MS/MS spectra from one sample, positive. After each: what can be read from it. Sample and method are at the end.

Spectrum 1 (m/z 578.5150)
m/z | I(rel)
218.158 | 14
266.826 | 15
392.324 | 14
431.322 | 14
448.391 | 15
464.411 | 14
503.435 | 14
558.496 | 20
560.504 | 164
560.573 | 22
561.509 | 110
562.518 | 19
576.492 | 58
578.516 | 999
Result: Tentative composition C34H69NNaO4+. This ion alone may not settle the call. Confidence 0.61. RT = 14.6 min.
Assigned peaks: 578.516: C34H69NNaO4+ (precursor); 560.504: C34H67NNaO3+ loss of H2O; 464.411: C27H55NNaO3+ loss of C7H14O

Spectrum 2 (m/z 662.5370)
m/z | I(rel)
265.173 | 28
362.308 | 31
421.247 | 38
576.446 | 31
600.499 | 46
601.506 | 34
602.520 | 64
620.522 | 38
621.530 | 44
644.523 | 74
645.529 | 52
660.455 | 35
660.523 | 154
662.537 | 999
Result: Tentative composition C40H72NO6+. RT = 14.4 min

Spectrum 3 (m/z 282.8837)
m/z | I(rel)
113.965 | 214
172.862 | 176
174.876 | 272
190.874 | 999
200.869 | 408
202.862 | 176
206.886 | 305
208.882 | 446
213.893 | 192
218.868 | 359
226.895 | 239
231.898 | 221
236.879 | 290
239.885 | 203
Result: Tentative composition C7H5BrClO3S+. This scan alone may not settle the call. Much of the strong signal is not assigned to this ion. RT = 16.5 min

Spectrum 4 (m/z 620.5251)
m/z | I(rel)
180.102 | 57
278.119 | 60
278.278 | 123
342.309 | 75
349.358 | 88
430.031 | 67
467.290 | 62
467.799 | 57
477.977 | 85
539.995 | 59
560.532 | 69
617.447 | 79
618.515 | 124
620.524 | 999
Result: Tentative composition C38H70NO5+. RT = 14.6 min

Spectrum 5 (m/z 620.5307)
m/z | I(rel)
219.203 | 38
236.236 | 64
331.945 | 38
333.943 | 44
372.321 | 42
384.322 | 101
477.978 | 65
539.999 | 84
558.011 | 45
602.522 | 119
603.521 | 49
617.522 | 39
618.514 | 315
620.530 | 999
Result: Likely inorganic or metal-containing ion. This scan alone may not settle the call. Confidence 0.75. RT = 13.7 min

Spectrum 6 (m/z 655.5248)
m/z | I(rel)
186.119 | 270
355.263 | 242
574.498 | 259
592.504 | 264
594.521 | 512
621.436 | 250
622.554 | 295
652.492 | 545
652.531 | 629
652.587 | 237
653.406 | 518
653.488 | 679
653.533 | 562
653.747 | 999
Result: Tentative composition C42H71O5+. This scan alone may not settle the call. Much of the strong signal is not assigned to this ion. RT = 13.8 min

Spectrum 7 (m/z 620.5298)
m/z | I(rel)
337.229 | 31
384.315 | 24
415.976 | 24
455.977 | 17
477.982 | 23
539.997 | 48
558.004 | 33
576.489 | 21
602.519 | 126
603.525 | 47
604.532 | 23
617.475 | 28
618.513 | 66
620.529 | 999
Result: Likely inorganic or metal-containing ion. This scan alone may not settle the call. Confidence 0.64. RT = 13.7 min

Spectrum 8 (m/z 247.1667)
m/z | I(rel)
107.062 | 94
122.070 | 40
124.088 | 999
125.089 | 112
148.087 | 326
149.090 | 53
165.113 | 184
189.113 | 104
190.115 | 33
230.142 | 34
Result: Tentative composition C12H19N6+. Confidence 0.74. RT = 16.2 min.
Assigned peaks: 189.113: C10H13N4+ loss of C2H6N2; 165.113: C8H13N4+ loss of C4H6N2; 148.087: C8H10N3+ loss of C4H9N3; 124.088: C6H10N3+ loss of C6H9N3; 122.070: C6H8N3+ loss of C6H11N3; 107.062: C6H7N2+ loss of C6H12N4

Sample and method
Listed for the study as a whole: Homo sapiens, Rattus norvegicus
Instrument: maXis
Preparation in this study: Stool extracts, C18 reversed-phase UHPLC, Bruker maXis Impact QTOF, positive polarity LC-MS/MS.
Run details: material: stool; method: C18 RP-UHPLC, positive mode, Bruker maXis Impact
Title: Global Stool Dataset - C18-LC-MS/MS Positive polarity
